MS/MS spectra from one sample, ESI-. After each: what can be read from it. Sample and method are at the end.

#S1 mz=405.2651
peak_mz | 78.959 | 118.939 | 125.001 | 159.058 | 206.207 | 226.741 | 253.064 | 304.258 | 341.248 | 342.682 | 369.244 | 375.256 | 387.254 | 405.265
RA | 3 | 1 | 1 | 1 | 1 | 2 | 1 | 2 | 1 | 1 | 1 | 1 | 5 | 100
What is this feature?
Ion formula C24H37O5-; adduct and structure open. A better scan would help confirm this. RT 1.7 min. Energy setting: 40.

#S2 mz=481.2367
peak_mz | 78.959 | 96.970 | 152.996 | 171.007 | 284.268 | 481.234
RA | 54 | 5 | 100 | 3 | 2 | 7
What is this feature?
C25H38O7P-; most likely C25H39O7P as [M-H]-. No structure assigned. Likely class: Glycerophospholipids. RT 1.8 min. Energy setting: 40.
Annotated peaks: 78.959 = O3P-; 96.970 = H2O4P-; 152.996 = C3H6O5P-; 481.234 = C25H38O7P- precursor

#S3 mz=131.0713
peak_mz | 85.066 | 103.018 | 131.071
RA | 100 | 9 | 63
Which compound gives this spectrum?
Ion formula C6H11O3-; adduct and structure open. A better scan would help confirm this. RT 1.8 min. Energy setting: 40.
Annotated peaks: 85.066 = C5H9O- (CH2O2 lost); 131.071 = C6H11O3- precursor

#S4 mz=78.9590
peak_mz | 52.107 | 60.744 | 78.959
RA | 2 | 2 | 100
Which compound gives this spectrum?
Ion formula O3P-; adduct and structure open. Possibly formed in the source. RT 1.7 min. Energy setting: 40.

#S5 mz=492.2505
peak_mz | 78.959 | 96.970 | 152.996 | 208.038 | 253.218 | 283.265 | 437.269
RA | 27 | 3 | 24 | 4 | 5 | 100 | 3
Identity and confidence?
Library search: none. Tentative formulas, best first: C19H44NO9P2- (94% of fragment height). The spectrum may be mixed. RT 1.8 min. Energy setting: 40.

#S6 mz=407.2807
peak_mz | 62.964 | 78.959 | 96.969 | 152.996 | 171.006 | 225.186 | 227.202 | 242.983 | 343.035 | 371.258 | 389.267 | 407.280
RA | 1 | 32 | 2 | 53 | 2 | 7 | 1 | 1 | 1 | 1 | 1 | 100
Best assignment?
Ion formula probably C24H39O5-. RT 1.8 min. Energy setting: 40.

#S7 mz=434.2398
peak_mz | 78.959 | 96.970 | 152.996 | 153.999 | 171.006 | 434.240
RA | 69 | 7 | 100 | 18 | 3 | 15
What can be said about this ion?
Lipid LPA 18:2 (C21H39O7P, [M-H]-); chains and positions are not fixed. What was isolated is the M+1 isotope of that ion. RT 1.8 min. Energy setting: 40.

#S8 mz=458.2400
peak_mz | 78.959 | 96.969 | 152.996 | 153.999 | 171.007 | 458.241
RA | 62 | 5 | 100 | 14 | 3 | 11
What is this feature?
Tentatively the lipid LPA 20:4 (C23H39O7P, [M-H]-). What was isolated is the M+1 isotope of that ion. RT 1.7 min. Energy setting: 40.

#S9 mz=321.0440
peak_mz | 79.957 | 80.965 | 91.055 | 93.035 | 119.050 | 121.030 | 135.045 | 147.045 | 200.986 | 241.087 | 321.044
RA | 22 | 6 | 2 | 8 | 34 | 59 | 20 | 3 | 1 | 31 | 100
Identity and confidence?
Tentatively O=S(=O)(O)Oc1ccc(C2COc3cc(O)ccc3C2)cc1 or a related isomer (C15H14O6S, [M-H]-). RT 1.7 min. Energy setting: 40.
Ranked candidates for C15H14O6S [M-H]-: O=S(=O)(O)Oc1ccc(C2COc3cc(O)ccc3C2)cc1: 29%; O=S(=O)(O)Oc1ccc(C2CCc3ccc(O)cc3O2)cc1 (in silico): 3%; not listed: 68%
Annotated peaks: 80.965 = HO3S-; 93.035 = C6H5O-; 119.050 = C8H7O-; 121.030 = C7H5O2-; 135.045 = C8H7O2-; 147.045 = C9H7O2-; 241.087 = C15H13O3- (SO3 lost); 321.044 = C15H13O6S- precursor

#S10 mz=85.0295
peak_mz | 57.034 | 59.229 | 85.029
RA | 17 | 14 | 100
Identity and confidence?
Ion formula C4H5O2-; adduct and structure open. Possibly formed in the source. RT 1.8 min. Energy setting: 40.
Annotated peaks: 57.034 = C3H5O- (CO lost); 85.029 = C4H5O2- precursor

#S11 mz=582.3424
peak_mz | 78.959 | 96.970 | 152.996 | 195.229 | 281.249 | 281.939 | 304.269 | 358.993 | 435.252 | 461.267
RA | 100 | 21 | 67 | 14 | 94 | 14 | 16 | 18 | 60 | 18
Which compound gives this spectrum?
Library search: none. Tentative formulas, best first: C27H53NO10P- (74% of fragment height). If C27H53NO10P-: assigned ions: 461.267 C23H42O7P-, 435.252 C21H40O7P-, 281.249 C18H33O2-, 152.996 C3H6O5P-, 96.970 H2O4P-, 78.959 O3P-. RT 1.6 min. Energy setting: 40.

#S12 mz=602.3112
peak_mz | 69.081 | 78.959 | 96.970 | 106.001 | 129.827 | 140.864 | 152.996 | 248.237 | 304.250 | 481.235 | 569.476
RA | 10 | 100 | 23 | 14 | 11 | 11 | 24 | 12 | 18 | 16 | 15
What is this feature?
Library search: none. Tentative formulas, best first: C29H49NO10P- (57% of fragment height). If C29H49NO10P-: peaks explained: 481.235 C25H38O7P-, 304.250 C16H34NO4-, 152.996 C3H6O5P-, 96.970 H2O4P-, 78.959 O3P-. RT 1.7 min. Energy setting: 40.

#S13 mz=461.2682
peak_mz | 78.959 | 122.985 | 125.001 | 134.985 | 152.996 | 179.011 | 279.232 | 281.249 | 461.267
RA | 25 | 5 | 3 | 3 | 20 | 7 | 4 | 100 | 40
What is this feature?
Tentatively the lipid LPA 20:2 (C23H43O7P, [M-H]-). RT 1.7 min. Energy setting: 40.
Annotated peaks: 78.959 = O3P-; 122.985 = C2H4O4P-; 152.996 = C3H6O5P-; 179.011 = C5H8O5P-; 281.249 = C18H33O2-; 461.267 = C23H42O7P- precursor

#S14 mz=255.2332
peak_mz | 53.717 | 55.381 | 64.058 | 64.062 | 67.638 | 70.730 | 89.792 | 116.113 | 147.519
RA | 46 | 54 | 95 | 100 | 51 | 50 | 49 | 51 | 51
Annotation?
Ion formula probably C16H31O2-. Possibly formed in the source. Much of the strong signal is not assigned to this ion. RT 1.7 min. Energy setting: 40.

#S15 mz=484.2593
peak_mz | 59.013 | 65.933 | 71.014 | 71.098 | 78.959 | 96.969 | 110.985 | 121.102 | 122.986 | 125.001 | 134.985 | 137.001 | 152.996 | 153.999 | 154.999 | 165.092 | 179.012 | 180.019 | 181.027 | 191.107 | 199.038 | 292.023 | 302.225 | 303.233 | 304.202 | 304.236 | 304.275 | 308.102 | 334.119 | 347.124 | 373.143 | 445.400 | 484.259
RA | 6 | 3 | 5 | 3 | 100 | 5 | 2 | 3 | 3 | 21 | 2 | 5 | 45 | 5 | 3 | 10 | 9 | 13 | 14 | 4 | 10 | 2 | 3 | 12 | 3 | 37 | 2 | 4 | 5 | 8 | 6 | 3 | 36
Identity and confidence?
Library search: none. No formula scored well. RT 1.7 min. Energy setting: 40.

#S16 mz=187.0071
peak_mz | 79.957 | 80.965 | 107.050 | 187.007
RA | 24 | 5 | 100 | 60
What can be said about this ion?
Likely p-Cresol sulfate, Cc1ccc(OS(=O)(=O)O)cc1 (C7H8O4S, [M-H]-). RT 1.7 min. Energy setting: 40.
Ranked candidates for C7H8O4S [M-H]-: p-Cresol sulfate, Cc1ccc(OS(=O)(=O)O)cc1: 74%; o-cresol sulfate, Cc1ccccc1OS(=O)(=O)O: 5%; not listed: 21%
Annotated peaks: 80.965 = HO3S-; 107.050 = C7H7O- from *Oc1ccc(C)cc1; 187.007 = C7H7O4S- precursor

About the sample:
Acquired on: Thermo Q Exactive HF-X Orbitrap
Run type: pooled QC
Method: negative ion data-dependent MS/MS
This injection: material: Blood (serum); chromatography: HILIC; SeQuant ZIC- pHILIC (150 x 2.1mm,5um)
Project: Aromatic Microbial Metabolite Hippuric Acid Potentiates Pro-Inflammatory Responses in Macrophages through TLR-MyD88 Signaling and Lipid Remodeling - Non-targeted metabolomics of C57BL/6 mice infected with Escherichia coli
